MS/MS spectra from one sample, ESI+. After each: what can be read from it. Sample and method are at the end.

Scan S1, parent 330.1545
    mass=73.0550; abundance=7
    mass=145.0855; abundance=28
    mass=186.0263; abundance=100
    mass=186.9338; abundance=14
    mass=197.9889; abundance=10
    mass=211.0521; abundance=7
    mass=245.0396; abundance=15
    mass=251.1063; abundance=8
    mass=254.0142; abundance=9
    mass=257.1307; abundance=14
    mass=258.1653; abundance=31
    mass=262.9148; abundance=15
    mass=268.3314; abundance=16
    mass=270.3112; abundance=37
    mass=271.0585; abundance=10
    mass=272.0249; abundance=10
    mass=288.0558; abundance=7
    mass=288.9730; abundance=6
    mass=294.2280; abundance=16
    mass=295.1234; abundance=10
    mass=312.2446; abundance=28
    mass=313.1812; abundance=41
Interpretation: Small ions: 145.0855 C7H13O3+. Elutes at 1.3 min.

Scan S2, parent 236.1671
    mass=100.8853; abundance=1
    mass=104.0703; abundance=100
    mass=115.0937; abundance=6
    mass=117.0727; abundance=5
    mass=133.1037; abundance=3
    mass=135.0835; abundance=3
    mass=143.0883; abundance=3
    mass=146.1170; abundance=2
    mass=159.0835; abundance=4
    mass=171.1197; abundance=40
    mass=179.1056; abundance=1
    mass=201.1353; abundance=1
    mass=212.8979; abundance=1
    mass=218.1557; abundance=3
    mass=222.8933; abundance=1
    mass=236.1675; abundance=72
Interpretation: Candidate ion formulas, none certain: C11H26NO2S+ 0.86. The first would be C11H25NO2S as [M+H]+. If C11H26NO2S+: assigned ions: 171.1197 C10H19S+, 159.0835 C8H15OS+, 117.0727 C6H13S+, 104.0703 C4H10NO2+. Elutes at 0.4 min.

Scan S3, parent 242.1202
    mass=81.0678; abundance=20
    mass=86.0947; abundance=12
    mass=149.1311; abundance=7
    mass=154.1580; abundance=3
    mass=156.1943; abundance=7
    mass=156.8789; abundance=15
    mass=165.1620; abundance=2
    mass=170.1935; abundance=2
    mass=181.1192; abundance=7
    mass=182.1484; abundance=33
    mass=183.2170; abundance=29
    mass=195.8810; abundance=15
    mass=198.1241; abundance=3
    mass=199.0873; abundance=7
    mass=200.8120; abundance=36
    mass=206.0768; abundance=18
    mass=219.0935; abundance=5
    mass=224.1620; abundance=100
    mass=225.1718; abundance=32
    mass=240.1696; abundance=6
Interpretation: Best ion formula, uncertain: C12H20NO2S+. This scan alone may not settle the call. Some main peaks are unassigned, so the spectrum may be mixed. Elutes at 1.0 min.

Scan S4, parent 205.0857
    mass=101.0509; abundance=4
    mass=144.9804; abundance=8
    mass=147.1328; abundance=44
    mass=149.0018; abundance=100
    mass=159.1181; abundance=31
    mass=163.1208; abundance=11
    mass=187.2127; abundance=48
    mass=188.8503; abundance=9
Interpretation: Best ion formula, uncertain: C12H13O3+. This scan alone may not settle the call. Some main peaks are unassigned, so the spectrum may be mixed. Elutes at 0.8 min.

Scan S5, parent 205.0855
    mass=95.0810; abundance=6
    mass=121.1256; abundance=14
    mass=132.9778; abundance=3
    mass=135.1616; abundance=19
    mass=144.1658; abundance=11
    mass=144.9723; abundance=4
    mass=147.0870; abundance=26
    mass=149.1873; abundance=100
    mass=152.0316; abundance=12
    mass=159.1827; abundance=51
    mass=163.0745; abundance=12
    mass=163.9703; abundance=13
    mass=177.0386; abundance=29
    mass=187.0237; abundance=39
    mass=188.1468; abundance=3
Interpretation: Best ion formula, uncertain: C12H13O3+. This scan alone may not settle the call. Some main peaks are unassigned, so the spectrum may be mixed. Elutes at 1.4 min.

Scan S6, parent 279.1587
    mass=96.0717; abundance=3
    mass=98.1212; abundance=3
    mass=128.1674; abundance=3
    mass=149.0232; abundance=100; label=C8H5O3+
    mass=158.9038; abundance=5
    mass=181.1439; abundance=3
    mass=196.9254; abundance=5
    mass=198.8953; abundance=4
    mass=211.9126; abundance=3
    mass=220.9702; abundance=14
    mass=229.9234; abundance=26
    mass=239.9027; abundance=3
    mass=239.9205; abundance=20
    mass=249.9011; abundance=6
    mass=252.9271; abundance=8
    mass=260.8490; abundance=5
    mass=261.2301; abundance=4
    mass=279.1548; abundance=6
Interpretation: Likely formula C16H22O4 ([M+H]+, ion C16H23O4+). Class: Benzene and substituted derivatives. This scan alone may not settle the call. (p = 0.83). Elutes at 0.5 min.

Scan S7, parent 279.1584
    mass=91.0594; abundance=2
    mass=119.9344; abundance=2
    mass=120.9818; abundance=3
    mass=121.8615; abundance=2
    mass=149.0230; abundance=100; label=C8H5O3+
    mass=208.0540; abundance=2
    mass=218.9324; abundance=3
    mass=220.9702; abundance=8
    mass=229.9226; abundance=7
    mass=239.9206; abundance=6
    mass=252.9272; abundance=4
    mass=260.8464; abundance=3
    mass=269.7366; abundance=2
Interpretation: Likely formula C16H22O4 ([M+H]+, ion C16H23O4+). Class: Benzene and substituted derivatives. This scan alone may not settle the call. (p = 0.89). Elutes at 1.7 min.
Ranked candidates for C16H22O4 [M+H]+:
- Dibutyl phthalate, CCCCOC(=O)c1ccccc1C(=O)OCCCC 26%
- Diisobutyl phthalate, CC(C)COC(=O)c1ccccc1C(=O)OCC(C)C 5%
- Octyl hydrogen phthalate, CCCCCCCCOC(=O)c1ccccc1C(=O)O 5%
- Butyl isobutyl phthalate, CCCCOC(=O)c1ccccc1C(=O)OCC(C)C 3%
- none of these 61%

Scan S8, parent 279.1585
    mass=95.0858; abundance=3
    mass=149.0231; abundance=100; label=C8H5O3+
    mass=158.9035; abundance=5
    mass=162.9288; abundance=3
    mass=186.0261; abundance=2
    mass=211.9133; abundance=3
    mass=218.9333; abundance=3
    mass=220.8876; abundance=3
    mass=220.9709; abundance=12
    mass=229.9233; abundance=16
    mass=237.1479; abundance=2
    mass=239.9209; abundance=10
    mass=249.9045; abundance=4
    mass=252.9285; abundance=8
Interpretation: Likely formula C16H22O4 ([M+H]+, ion C16H23O4+). Class: Benzene and substituted derivatives. This scan alone may not settle the call. (p = 0.84). Elutes at 0.9 min.

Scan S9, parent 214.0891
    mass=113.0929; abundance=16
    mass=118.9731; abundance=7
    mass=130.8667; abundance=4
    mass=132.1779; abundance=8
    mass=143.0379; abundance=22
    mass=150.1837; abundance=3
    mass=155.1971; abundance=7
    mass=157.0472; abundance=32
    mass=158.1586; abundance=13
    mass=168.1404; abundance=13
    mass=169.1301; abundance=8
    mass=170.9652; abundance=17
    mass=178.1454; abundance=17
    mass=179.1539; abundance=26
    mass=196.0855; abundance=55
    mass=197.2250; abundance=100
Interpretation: Best ion formula, uncertain: C10H16NO2S+. This scan alone may not settle the call. Some main peaks are unassigned, so the spectrum may be mixed. Elutes at 0.4 min.

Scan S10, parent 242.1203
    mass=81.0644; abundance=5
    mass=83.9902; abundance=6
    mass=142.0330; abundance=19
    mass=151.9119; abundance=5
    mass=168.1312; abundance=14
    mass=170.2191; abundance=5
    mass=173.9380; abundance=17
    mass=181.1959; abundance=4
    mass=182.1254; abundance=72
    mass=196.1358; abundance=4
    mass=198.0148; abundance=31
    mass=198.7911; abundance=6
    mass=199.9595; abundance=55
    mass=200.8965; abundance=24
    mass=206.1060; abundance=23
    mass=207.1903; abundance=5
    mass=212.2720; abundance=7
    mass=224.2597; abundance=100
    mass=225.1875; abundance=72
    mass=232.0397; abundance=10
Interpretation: Best ion formula, uncertain: C12H20NO2S+. This scan alone may not settle the call. Some main peaks are unassigned, so the spectrum may be mixed. Elutes at 0.3 min.

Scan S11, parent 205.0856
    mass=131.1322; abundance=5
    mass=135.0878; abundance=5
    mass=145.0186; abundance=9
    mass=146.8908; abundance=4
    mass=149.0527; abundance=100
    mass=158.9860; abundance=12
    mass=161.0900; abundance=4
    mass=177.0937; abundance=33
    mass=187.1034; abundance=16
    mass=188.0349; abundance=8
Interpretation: Best ion formula, uncertain: C12H13O3+. This scan alone may not settle the call. Some main peaks are unassigned, so the spectrum may be mixed. Elutes at 1.2 min.

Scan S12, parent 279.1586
    mass=149.0231; abundance=100; label=C8H5O3+
    mass=158.9035; abundance=4
    mass=168.9007; abundance=2
    mass=217.8683; abundance=2
    mass=218.9367; abundance=3
    mass=220.9704; abundance=10
    mass=221.9410; abundance=2
    mass=229.9233; abundance=13
    mass=239.9201; abundance=9
    mass=260.8657; abundance=3
Interpretation: Likely formula C16H22O4 ([M+H]+, ion C16H23O4+). Class: Benzene and substituted derivatives. This scan alone may not settle the call. (p = 0.84). Elutes at 1.2 min.
Ranked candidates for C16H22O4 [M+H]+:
- Dibutyl phthalate, CCCCOC(=O)c1ccccc1C(=O)OCCCC 9%
- Diisobutyl phthalate, CC(C)COC(=O)c1ccccc1C(=O)OCC(C)C 3%
- none of these 88%

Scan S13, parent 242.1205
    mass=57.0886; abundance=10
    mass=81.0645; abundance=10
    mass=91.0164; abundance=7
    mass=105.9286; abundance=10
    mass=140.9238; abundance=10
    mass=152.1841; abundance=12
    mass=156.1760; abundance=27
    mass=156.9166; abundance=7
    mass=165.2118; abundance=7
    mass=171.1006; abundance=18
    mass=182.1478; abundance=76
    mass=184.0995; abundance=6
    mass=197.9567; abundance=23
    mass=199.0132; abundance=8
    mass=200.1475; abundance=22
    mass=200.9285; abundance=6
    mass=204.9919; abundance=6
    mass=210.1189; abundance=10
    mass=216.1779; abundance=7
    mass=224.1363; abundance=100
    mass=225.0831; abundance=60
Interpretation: Best ion formula, uncertain: C12H20NO2S+. This scan alone may not settle the call. Some main peaks are unassigned, so the spectrum may be mixed. Elutes at 0.8 min.

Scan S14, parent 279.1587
    mass=95.0493; abundance=3
    mass=149.0232; abundance=100; label=C8H5O3+
    mass=153.0914; abundance=3
    mass=158.9040; abundance=6
    mass=180.8936; abundance=4
    mass=188.2138; abundance=2
    mass=196.9263; abundance=4
    mass=218.9348; abundance=3
    mass=220.9707; abundance=12
    mass=221.8701; abundance=2
    mass=229.9234; abundance=21
    mass=239.9200; abundance=20
    mass=249.9026; abundance=4
    mass=252.1207; abundance=3
    mass=252.9256; abundance=4
    mass=261.2186; abundance=3
Interpretation: Likely formula C16H22O4 ([M+H]+, ion C16H23O4+). This scan alone may not settle the call. (p = 0.93). Elutes at 0.7 min.
Ranked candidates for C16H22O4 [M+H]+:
- Dibutyl phthalate, CCCCOC(=O)c1ccccc1C(=O)OCCCC 30%
- none of these 70%

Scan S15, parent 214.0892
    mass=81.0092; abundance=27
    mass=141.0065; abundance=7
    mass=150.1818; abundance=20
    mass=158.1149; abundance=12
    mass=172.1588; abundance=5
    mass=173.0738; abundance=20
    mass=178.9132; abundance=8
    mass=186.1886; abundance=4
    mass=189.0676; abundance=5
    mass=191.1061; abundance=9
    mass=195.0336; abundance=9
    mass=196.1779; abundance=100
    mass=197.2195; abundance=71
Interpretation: Best ion formula, uncertain: C10H16NO2S+. This scan alone may not settle the call. Some main peaks are unassigned, so the spectrum may be mixed. Elutes at 0.8 min.

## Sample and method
Instrument: LTQ Velos ETD
Study design: Cerebrospinal fluid from patients with undiagnosed diseases, their relatives and a reference population of people with no known metabolic disease was analysed by lipidomics and metabolomics. Each patient is compared against the reference population to find outlying metabolites and lipids.
Method: LC-MS/MS lipidomics, positive mode
Run type: pooled QC
Data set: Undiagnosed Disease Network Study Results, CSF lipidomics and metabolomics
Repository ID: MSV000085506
